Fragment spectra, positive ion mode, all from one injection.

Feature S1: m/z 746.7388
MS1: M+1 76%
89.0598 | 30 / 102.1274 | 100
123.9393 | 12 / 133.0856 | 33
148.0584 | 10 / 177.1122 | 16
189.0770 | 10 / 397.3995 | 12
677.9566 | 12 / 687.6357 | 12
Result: Small ions: 133.0856 C6H13O3+, 102.1274 C6H16N+, 89.0598 C4H9O2+. Often a marker: 133.0856 (polyethylene glycol unit), 89.0598 (polyethylene glycol unit); isomers are possible. Retention time: 1167 s. Energy setting: 30.

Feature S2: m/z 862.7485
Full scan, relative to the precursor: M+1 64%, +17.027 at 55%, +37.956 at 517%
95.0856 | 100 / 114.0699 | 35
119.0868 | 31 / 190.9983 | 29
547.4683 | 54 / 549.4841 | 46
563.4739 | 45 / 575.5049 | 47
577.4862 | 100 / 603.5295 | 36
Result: Tentative composition C53H100NO7+. This scan alone may not settle the call. Retention time: 1167 s. Energy setting: 30.

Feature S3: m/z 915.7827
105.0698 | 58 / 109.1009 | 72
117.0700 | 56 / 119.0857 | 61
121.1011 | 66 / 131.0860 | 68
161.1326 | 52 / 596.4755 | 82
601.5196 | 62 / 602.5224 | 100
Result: Tentative composition C57H104NO7+. What was isolated is the M+1 isotope of that ion. (p = 0.89) The spectrum may be mixed. Retention time: 1167 s. Energy setting: 30.

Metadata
Organism or sample type: Caenorhabditis elegans
Acquired on: Thermo Orbitrap ID-X Tribrid
Medium: NGM plates with OP50, 51 mM NaCl
Time: day 1 adult
Material: whole worms (day 1 adults)
Method: positive mode lipidomics, C18
Genotype: wild type
Sample: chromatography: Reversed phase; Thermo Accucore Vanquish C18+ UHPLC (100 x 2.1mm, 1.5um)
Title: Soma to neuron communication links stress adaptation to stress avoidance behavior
